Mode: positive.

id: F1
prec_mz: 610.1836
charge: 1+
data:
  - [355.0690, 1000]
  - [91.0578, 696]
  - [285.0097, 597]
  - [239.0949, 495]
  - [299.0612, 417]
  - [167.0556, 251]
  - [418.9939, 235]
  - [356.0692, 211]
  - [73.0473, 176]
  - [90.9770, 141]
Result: Likely siloxane background ion. Estimated probability 0.95. RT = 57.7 min

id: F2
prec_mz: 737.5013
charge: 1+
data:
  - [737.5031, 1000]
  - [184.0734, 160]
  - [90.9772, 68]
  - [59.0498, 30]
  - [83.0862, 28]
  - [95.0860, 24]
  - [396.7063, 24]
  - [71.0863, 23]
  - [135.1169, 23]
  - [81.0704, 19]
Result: Small ions: 135.1169 C10H15+, 95.0860 C7H11+, 83.0862 C6H11+, 81.0704 C6H9+, 71.0863 C5H11+, 59.0498 C3H7O+. No confident formula. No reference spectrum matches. RT = 57.4 min

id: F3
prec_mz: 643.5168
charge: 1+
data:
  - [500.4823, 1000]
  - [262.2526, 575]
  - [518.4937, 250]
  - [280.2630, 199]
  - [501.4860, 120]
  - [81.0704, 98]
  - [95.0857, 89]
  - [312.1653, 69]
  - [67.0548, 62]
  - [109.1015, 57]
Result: Tentatively CCCCCCCCCC=CCCC=CC(O)C(COP(=O)(O)CCN)NC(=O)CCCCCCCCCCCCCCC or a related isomer (C36H71N2O5P, [M+H]+). Class: Sphingolipids. Estimated probability 0.52. RT = 57.4 min.
Peak formulas, by exact mass: 67.0548 C5H7+; 81.0704 C6H9+; 95.0857 C7H11+; 109.1015 C8H13+; 500.4823 C34H62NO+; 518.4937 C34H64NO2+
Chance of each structure for C36H71N2O5P [M+H]+: CCCCCCCCCC=CCCC=CC(O)C(COP(=O)(O)CCN)NC(=O)CCCCCCCCCCCCCCC 28%; other 72%

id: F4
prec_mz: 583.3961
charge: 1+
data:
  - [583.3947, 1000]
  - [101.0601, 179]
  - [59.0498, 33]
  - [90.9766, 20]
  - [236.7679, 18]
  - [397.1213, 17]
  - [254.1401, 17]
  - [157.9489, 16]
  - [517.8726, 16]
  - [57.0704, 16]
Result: Small ions: 101.0601 C5H9O2+, 59.0498 C3H7O+, 57.0704 C4H9+. No confident formula. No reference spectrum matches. RT = 57.6 min

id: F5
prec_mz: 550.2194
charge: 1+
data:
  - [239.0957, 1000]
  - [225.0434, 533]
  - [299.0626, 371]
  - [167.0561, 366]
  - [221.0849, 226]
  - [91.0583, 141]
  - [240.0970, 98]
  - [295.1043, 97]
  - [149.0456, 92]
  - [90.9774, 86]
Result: Likely siloxane background ion. Estimated probability 0.95. RT = 57.3 min

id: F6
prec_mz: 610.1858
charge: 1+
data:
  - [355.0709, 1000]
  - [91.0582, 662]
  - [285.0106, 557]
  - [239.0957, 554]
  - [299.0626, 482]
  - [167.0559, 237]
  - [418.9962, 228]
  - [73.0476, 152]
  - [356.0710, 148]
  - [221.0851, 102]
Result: Likely siloxane background ion. Estimated probability 0.95. RT = 57.3 min

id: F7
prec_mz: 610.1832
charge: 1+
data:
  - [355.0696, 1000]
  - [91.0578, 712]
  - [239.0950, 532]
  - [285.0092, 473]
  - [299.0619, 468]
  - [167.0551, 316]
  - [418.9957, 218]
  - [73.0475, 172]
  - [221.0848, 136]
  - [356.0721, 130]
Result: Likely siloxane background ion. Estimated probability 0.95. RT = 57.6 min

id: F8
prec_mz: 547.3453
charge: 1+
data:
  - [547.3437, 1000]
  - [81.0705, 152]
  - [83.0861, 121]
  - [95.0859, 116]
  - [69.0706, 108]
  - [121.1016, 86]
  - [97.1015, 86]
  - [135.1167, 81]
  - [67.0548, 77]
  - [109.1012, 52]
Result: Small ions: 135.1167 C10H15+, 121.1016 C9H13+, 109.1012 C8H13+, 97.1015 C7H13+, 95.0859 C7H11+, 83.0861 C6H11+, 81.0705 C6H9+, 69.0706 C5H9+, 67.0548 C5H7+. Candidate ion formulas, none certain: C26H52NaO10+ (90% of fragment height); C28H51O10+ (86% of fragment height). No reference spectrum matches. RT = 57.5 min

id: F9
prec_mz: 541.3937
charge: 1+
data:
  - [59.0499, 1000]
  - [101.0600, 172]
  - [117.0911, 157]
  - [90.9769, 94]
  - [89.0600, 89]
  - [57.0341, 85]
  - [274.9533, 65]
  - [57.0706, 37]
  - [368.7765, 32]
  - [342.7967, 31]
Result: Likely PPG (9), CC(O)COC(C)COC(C)COC(C)COC(C)COC(C)COC(C)COC(C)COC(C)CO or a close isomer (C27H56O10, [M+H]+). Class: Organooxygen compounds. Estimated probability 0.80. RT = 57.4 min.
Peak formulas, by exact mass: 57.0341 C3H5O+; 59.0499 C3H7O+; 89.0600 C4H9O2+; 101.0600 C5H9O2+; 117.0911 C6H13O2+
Chance of each structure for C27H56O10 [M+H]+: PPG (9), CC(O)COC(C)COC(C)COC(C)COC(C)COC(C)COC(C)COC(C)COC(C)CO 36%; other 64%

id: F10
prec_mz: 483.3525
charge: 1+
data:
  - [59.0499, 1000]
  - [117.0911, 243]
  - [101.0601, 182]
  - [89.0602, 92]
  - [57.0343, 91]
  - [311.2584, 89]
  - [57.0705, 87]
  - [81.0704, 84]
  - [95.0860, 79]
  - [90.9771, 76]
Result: Likely PPG (8), CC(O)COC(C)COC(C)COC(C)COC(C)COC(C)COC(C)COC(C)CO or a close isomer (C24H50O9, [M+H]+). Estimated probability 0.84. RT = 57.7 min.
Peak formulas, by exact mass: 57.0343 C3H5O+; 57.0705 C4H9+; 59.0499 C3H7O+; 81.0704 C6H9+; 89.0602 C4H9O2+; 95.0860 C7H11+; 101.0601 C5H9O2+; 117.0911 C6H13O2+
Chance of each structure for C24H50O9 [M+H]+: PPG (8), CC(O)COC(C)COC(C)COC(C)COC(C)COC(C)COC(C)COC(C)CO 13%; CC(O)COC(C)COC(C)COC(C)COCC(C)OCC(C)OCC(C)OCC(C)O 8%; other 79%

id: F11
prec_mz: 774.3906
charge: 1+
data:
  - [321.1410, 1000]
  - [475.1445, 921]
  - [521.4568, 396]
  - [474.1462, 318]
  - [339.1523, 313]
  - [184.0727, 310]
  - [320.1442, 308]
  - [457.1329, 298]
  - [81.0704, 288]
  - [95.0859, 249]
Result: Small ions: 95.0859 C7H11+, 81.0704 C6H9+. No confident formula. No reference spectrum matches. RT = 57.5 min

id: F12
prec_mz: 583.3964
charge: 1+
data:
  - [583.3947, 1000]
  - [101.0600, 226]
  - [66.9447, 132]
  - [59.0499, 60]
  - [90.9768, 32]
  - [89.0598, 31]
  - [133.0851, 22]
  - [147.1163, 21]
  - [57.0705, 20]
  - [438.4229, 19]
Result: Small ions: 101.0600 C5H9O2+, 89.0598 C4H9O2+, 59.0499 C3H7O+, 57.0705 C4H9+. No confident formula. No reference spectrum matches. RT = 57.4 min

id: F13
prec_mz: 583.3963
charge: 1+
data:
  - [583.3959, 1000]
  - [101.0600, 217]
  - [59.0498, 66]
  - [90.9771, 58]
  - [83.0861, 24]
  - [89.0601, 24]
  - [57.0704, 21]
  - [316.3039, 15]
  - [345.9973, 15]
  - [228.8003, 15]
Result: Small ions: 101.0600 C5H9O2+, 89.0601 C4H9O2+, 83.0861 C6H11+, 59.0498 C3H7O+, 57.0704 C4H9+. No confident formula. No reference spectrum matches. RT = 57.7 min

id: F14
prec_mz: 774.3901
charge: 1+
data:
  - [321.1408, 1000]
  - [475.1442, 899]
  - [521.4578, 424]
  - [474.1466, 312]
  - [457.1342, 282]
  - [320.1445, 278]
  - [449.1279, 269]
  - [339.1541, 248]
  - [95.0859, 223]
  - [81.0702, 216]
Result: Small ions: 95.0859 C7H11+, 81.0702 C6H9+. No confident formula. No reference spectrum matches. RT = 57.7 min

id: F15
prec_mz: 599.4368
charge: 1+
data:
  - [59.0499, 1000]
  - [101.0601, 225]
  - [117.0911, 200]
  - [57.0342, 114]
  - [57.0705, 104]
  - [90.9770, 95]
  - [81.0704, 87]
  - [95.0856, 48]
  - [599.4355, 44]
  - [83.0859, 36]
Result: Tentatively CC(O)COC(C)COC(C)COC(C)COC(C)COCC(C)OCC(C)OCC(C)OCC(C)OCC(C)O or a related isomer (C30H62O11, [M+H]+). Class: Organooxygen compounds. Estimated probability 0.52. RT = 57.6 min.
Peak formulas, by exact mass: 57.0342 C3H5O+; 57.0705 C4H9+; 59.0499 C3H7O+; 81.0704 C6H9+; 95.0856 C7H11+; 101.0601 C5H9O2+; 117.0911 C6H13O2+; 599.4355 C30H63O11+ (precursor)
Chance of each structure for C30H62O11 [M+H]+: PPG (10), CC(O)COC(C)COC(C)COC(C)COC(C)COC(C)COC(C)COC(C)COC(C)COC(C)CO 30%; CC(O)COC(C)COC(C)COC(C)COC(C)COCC(C)OCC(C)OCC(C)OCC(C)OCC(C)O 13%; other 57%

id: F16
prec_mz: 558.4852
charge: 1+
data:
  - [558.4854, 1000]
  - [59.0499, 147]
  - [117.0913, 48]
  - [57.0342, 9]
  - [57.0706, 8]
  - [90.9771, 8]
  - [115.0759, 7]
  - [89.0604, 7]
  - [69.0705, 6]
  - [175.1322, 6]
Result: Probably Cer 34:2;O2, C34H65NO3, as [M+Na]+. Another ion of the same compound would help confirm this. Estimated probability 0.88. RT = 57.4 min.
Peak formulas, by exact mass: 57.0342 C3H5O+; 57.0706 C4H9+; 59.0499 C3H7O+; 69.0705 C5H9+; 115.0759 C6H11O2+; 117.0913 C6H13O2+; 558.4854 C34H65NNaO3+ (precursor)

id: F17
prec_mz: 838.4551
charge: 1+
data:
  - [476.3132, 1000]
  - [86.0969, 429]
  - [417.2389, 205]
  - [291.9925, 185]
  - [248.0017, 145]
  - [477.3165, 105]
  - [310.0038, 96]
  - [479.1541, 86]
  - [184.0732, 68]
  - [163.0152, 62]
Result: Small ions: 86.0969 C5H12N+. No confident formula. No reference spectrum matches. RT = 57.4 min

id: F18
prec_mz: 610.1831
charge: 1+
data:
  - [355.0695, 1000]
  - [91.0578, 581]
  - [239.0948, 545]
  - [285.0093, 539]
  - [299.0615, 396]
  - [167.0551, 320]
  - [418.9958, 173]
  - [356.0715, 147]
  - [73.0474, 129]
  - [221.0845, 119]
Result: Likely siloxane background ion. Estimated probability 0.95. RT = 57.4 min

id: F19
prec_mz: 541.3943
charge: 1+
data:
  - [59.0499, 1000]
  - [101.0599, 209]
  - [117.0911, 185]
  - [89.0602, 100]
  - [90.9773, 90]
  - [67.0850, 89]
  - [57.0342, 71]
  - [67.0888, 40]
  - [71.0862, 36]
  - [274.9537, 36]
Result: Likely PPG (9), CC(O)COC(C)COC(C)COC(C)COC(C)COC(C)COC(C)COC(C)COC(C)CO or a close isomer (C27H56O10, [M+H]+). Class: Organooxygen compounds. Estimated probability 0.80. RT = 57.7 min.
Peak formulas, by exact mass: 57.0342 C3H5O+; 59.0499 C3H7O+; 89.0602 C4H9O2+; 101.0599 C5H9O2+; 117.0911 C6H13O2+
Chance of each structure for C27H56O10 [M+H]+: PPG (9), CC(O)COC(C)COC(C)COC(C)COC(C)COC(C)COC(C)COC(C)COC(C)CO 36%; other 64%

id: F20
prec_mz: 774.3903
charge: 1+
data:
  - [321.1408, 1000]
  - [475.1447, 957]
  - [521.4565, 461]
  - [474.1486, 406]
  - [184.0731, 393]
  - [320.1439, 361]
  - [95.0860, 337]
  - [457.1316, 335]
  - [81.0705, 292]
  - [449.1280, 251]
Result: Small ions: 95.0860 C7H11+, 81.0705 C6H9+. No confident formula. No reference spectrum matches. RT = 57.6 min

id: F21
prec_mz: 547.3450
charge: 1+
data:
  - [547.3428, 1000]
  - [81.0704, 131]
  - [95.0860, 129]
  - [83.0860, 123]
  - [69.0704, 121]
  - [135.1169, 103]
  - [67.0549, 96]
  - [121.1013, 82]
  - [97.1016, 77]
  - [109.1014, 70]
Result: Small ions: 135.1169 C10H15+, 121.1013 C9H13+, 109.1014 C8H13+, 97.1016 C7H13+, 95.0860 C7H11+, 83.0860 C6H11+, 81.0704 C6H9+, 69.0704 C5H9+, 67.0549 C5H7+. Candidate ion formulas, none certain: C32H51O5S+ (81% of fragment height); C26H52NaO10+ (81% of fragment height). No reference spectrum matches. RT = 57.6 min

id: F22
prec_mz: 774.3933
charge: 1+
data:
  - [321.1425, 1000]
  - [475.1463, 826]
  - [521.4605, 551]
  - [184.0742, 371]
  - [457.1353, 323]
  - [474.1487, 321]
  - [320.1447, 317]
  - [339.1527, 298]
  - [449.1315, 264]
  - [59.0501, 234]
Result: No confident formula. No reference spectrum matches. RT = 57.3 min

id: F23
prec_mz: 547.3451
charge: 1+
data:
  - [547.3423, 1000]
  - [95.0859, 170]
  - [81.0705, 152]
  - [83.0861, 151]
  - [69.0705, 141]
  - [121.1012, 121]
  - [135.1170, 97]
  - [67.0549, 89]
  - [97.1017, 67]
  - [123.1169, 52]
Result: Small ions: 135.1170 C10H15+, 123.1169 C9H15+, 121.1012 C9H13+, 97.1017 C7H13+, 95.0859 C7H11+, 83.0861 C6H11+, 81.0705 C6H9+, 69.0705 C5H9+, 67.0549 C5H7+. Candidate ion formulas, none certain: C32H51O5S+ (82% of fragment height); C26H52NaO10+ (82% of fragment height). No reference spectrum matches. RT = 57.4 min

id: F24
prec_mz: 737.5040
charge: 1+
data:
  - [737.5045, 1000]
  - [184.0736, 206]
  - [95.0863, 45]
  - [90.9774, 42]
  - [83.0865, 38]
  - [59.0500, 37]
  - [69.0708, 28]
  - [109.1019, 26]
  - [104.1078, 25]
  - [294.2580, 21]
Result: Small ions: 109.1019 C8H13+, 104.1078 C5H14NO+, 95.0863 C7H11+. No confident formula. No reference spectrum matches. RT = 57.3 min

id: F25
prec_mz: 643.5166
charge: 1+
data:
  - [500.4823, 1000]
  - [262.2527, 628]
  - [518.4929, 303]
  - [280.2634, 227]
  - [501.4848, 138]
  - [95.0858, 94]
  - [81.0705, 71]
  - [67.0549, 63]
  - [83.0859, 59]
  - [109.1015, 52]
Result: Tentatively CCCCCCCCCC=CCCC=CC(O)C(COP(=O)(O)CCN)NC(=O)CCCCCCCCCCCCCCC or a related isomer (C36H71N2O5P, [M+H]+). Estimated probability 0.52. RT = 57.6 min.
Peak formulas, by exact mass: 67.0549 C5H7+; 81.0705 C6H9+; 83.0859 C6H11+; 95.0858 C7H11+; 109.1015 C8H13+; 262.2527 C18H32N+; 280.2634 C18H34NO+; 500.4823 C34H62NO+; 518.4929 C34H64NO2+
Chance of each structure for C36H71N2O5P [M+H]+: CCCCCCCCCC=CCCC=CC(O)C(COP(=O)(O)CCN)NC(=O)CCCCCCCCCCCCCCC 28%; other 72%

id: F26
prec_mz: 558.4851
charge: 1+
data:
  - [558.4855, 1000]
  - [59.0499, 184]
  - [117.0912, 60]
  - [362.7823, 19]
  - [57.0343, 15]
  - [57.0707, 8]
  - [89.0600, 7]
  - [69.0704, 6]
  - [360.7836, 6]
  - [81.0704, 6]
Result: Probably Cer 34:2;O2, C34H65NO3, as [M+Na]+. Another ion of the same compound would help confirm this. Estimated probability 0.80. RT = 57.5 min.
Peak formulas, by exact mass: 57.0343 C3H5O+; 57.0707 C4H9+; 59.0499 C3H7O+; 117.0912 C6H13O2+; 558.4855 C34H65NNaO3+ (precursor)

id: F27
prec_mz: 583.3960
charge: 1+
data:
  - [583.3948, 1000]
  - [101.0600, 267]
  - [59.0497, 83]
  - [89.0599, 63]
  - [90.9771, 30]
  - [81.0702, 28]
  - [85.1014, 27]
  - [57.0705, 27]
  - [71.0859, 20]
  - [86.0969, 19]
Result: Small ions: 101.0600 C5H9O2+, 89.0599 C4H9O2+, 86.0969 C5H12N+, 85.1014 C6H13+, 81.0702 C6H9+, 71.0859 C5H11+, 59.0497 C3H7O+, 57.0705 C4H9+. Candidate ion formulas, none certain: C31H55N2O8+ (77% of fragment height). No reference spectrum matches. RT = 57.5 min

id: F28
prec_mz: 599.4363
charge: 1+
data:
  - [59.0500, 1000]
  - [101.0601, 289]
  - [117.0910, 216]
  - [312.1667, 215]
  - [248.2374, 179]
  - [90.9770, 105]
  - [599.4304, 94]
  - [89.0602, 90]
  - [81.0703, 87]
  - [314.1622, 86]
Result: Tentatively CC(O)COC(C)COC(C)COC(C)COC(C)COCC(C)OCC(C)OCC(C)OCC(C)OCC(C)O or a related isomer (C30H62O11, [M+H]+). Estimated probability 0.52. RT = 57.4 min.
Peak formulas, by exact mass: 59.0500 C3H7O+; 81.0703 C6H9+; 89.0602 C4H9O2+; 101.0601 C5H9O2+; 117.0910 C6H13O2+
Chance of each structure for C30H62O11 [M+H]+: PPG (10), CC(O)COC(C)COC(C)COC(C)COC(C)COC(C)COC(C)COC(C)COC(C)COC(C)CO 30%; CC(O)COC(C)COC(C)COC(C)COC(C)COCC(C)OCC(C)OCC(C)OCC(C)OCC(C)O 13%; other 57%

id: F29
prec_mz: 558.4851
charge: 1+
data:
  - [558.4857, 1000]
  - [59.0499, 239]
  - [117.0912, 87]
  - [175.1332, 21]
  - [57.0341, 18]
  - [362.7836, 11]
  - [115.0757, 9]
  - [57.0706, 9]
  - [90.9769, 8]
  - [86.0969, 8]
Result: Probably Cer 34:2;O2, C34H65NO3, as [M+Na]+. Another ion of the same compound would help confirm this. Estimated probability 0.83. RT = 57.6 min.
Peak formulas, by exact mass: 57.0341 C3H5O+; 59.0499 C3H7O+; 117.0912 C6H13O2+; 175.1332 C9H19O3+; 558.4857 C34H65NNaO3+ (precursor)

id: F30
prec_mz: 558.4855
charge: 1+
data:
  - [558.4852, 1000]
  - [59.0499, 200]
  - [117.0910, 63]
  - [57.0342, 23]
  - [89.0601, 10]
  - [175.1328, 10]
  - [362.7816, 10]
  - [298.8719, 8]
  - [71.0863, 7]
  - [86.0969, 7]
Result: Probably Cer 34:2;O2, C34H65NO3, as [M+Na]+. Another ion of the same compound would help confirm this. Estimated probability 0.88. RT = 57.6 min.
Peak formulas, by exact mass: 57.0342 C3H5O+; 59.0499 C3H7O+; 117.0910 C6H13O2+; 175.1328 C9H19O3+; 558.4852 C34H65NNaO3+ (precursor)

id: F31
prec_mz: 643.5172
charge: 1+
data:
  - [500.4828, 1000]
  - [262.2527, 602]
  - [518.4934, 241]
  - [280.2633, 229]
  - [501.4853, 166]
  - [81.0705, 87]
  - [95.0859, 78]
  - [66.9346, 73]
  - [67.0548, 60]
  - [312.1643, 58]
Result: Tentatively CCCCCCCCCC=CCCC=CC(O)C(COP(=O)(O)CCN)NC(=O)CCCCCCCCCCCCCCC or a related isomer (C36H71N2O5P, [M+H]+). Estimated probability 0.52. RT = 57.6 min.
Peak formulas, by exact mass: 67.0548 C5H7+; 81.0705 C6H9+; 95.0859 C7H11+; 262.2527 C18H32N+; 280.2633 C18H34NO+; 500.4828 C34H62NO+; 518.4934 C34H64NO2+
Chance of each structure for C36H71N2O5P [M+H]+: CCCCCCCCCC=CCCC=CC(O)C(COP(=O)(O)CCN)NC(=O)CCCCCCCCCCCCCCC 28%; other 72%

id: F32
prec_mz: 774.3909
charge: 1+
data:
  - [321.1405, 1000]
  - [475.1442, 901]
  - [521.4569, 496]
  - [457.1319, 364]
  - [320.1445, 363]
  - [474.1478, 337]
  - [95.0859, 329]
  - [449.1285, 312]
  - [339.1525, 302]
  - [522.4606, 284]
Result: Small ions: 95.0859 C7H11+. No confident formula. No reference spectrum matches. RT = 57.4 min

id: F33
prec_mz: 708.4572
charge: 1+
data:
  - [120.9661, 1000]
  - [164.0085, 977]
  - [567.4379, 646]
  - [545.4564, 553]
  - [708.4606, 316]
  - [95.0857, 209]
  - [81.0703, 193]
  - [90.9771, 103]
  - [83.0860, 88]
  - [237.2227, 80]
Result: Composition C37H68NNaO8P+; not identified further. Estimated probability 0.95. RT = 57.5 min.
Peak formulas, by exact mass: 81.0703 C6H9+; 83.0860 C6H11+; 95.0857 C7H11+; 164.0085 C2H8NNaO4P+; 237.2227 C16H29O+; 567.4379 C35H60NaO4+; 708.4606 C37H68NNaO8P+ (precursor)

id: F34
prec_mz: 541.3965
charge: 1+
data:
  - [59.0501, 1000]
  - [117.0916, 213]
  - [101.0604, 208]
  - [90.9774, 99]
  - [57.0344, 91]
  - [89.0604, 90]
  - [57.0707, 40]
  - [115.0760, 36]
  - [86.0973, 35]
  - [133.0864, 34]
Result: [M+H]+ of C27H56O10, probably PPG (9), CC(O)COC(C)COC(C)COC(C)COC(C)COC(C)COC(C)COC(C)COC(C)CO. Class: Organooxygen compounds. Estimated probability 0.71. RT = 57.3 min.
Peak formulas, by exact mass: 57.0344 C3H5O+; 59.0501 C3H7O+; 89.0604 C4H9O2+; 101.0604 C5H9O2+; 117.0916 C6H13O2+
Chance of each structure for C27H56O10 [M+H]+: PPG (9), CC(O)COC(C)COC(C)COC(C)COC(C)COC(C)COC(C)COC(C)COC(C)CO 71%; other 29%

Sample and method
Species: Bathymodiolus azoricus
Mass spectrometer: Q Exactive
Preparation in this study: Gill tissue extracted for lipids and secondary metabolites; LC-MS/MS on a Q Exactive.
Material: gill tissue
Title: Bathymodiolus comp
Accession: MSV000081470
